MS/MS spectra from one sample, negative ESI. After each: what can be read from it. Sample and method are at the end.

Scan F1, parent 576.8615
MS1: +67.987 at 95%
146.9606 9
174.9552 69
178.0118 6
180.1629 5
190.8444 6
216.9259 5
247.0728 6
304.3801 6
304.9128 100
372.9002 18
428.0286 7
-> Reads as inorganic or metal-containing ion. (p = 0.80). Observed at 12.0 min. CE 35.

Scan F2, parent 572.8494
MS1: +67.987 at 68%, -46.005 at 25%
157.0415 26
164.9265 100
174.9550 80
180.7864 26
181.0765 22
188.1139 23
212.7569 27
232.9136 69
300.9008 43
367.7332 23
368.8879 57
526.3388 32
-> Reads as inorganic or metal-containing ion. (p = 0.80). Observed at 12.0 min. CE 35.

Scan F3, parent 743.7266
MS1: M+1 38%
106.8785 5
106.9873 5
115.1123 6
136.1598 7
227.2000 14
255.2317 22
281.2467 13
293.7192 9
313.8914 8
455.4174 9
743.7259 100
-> Candidate ion formulas, none certain: C50H95O3-, score 0.74. If right, neutral C50H96O3, [M-H]-. Assuming C50H95O3-: assigned ions: 281.2467 C18H33O2-, 255.2317 C16H31O2-, 227.2000 C14H27O2-, 115.1123 C7H15O-. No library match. Observed at 12.0 min. CE 35.

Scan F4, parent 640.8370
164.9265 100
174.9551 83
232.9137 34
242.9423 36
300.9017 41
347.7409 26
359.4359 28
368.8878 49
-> Reads as inorganic or metal-containing ion. (p = 0.80) The spectrum may be mixed. Observed at 12.0 min. CE 35.

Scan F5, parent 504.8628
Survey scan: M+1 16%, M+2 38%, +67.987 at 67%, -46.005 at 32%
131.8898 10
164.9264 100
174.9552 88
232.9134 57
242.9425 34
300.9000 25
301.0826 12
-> Reads as inorganic or metal-containing ion. (p = 0.80). Observed at 12.0 min. CE 35.

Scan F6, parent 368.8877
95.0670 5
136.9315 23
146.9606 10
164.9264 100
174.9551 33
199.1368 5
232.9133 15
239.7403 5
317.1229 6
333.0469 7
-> Reads as inorganic or metal-containing ion. (p = 0.80) The spectrum may be mixed. Observed at 12.0 min. CE 35.

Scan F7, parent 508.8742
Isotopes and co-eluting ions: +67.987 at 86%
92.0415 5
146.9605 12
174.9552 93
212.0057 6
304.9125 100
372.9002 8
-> Reads as inorganic or metal-containing ion. (p = 0.80). Observed at 12.1 min. CE 35.

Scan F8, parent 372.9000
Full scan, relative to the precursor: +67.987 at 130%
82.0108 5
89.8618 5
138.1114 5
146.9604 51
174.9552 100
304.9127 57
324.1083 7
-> Reads as inorganic or metal-containing ion. (p = 0.80). Observed at 12.1 min. CE 35.

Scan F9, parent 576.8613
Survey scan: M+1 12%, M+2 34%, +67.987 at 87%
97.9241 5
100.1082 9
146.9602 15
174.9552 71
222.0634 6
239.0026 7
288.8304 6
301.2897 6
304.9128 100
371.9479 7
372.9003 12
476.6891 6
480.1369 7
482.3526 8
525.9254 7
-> Reads as inorganic or metal-containing ion. (p = 0.80). Observed at 12.1 min. CE 35.

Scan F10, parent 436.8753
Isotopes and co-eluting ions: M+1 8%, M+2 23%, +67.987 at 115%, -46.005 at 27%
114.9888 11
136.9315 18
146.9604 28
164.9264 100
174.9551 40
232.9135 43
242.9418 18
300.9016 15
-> Reads as inorganic or metal-containing ion. (p = 0.80). Observed at 12.1 min. CE 35.

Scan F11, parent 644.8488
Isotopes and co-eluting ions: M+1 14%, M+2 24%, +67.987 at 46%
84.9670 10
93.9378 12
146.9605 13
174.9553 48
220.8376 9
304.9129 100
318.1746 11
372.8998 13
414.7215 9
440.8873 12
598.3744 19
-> Reads as inorganic or metal-containing ion. (p = 0.80). Observed at 12.1 min. CE 35.

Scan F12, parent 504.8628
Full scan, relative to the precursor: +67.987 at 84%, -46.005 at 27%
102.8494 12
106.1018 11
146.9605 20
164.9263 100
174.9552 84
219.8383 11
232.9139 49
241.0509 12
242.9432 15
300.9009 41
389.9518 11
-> Reads as inorganic or metal-containing ion. (p = 0.80). Observed at 12.1 min. CE 35.

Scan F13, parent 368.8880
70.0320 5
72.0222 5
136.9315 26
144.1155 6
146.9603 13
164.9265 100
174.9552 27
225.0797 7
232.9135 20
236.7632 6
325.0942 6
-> Reads as inorganic or metal-containing ion. (p = 0.80) The spectrum may be mixed. Observed at 12.1 min. CE 35.

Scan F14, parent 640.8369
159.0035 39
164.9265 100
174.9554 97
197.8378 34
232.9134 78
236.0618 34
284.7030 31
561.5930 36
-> Reads as inorganic or metal-containing ion. (p = 0.65) The spectrum may be mixed. Observed at 12.1 min. CE 35.

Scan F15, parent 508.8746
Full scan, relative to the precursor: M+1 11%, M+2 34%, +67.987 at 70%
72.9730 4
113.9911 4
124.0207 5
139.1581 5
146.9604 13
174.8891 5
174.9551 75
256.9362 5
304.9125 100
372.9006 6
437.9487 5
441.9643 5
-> Reads as inorganic or metal-containing ion. (p = 0.80). Observed at 12.1 min. CE 35.

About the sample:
Organism: Homo sapiens
MS platform: Obitrap ID-X Tribrid
Study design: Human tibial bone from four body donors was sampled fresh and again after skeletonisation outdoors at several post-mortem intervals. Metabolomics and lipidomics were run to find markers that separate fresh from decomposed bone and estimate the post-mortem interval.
Clinical group: deceased body donor
Method: HILIC, negative ESI, metabolomics
Decomposition stage: Skeletonised
Material: tibial bone
Time: 872 days post-mortem
Project: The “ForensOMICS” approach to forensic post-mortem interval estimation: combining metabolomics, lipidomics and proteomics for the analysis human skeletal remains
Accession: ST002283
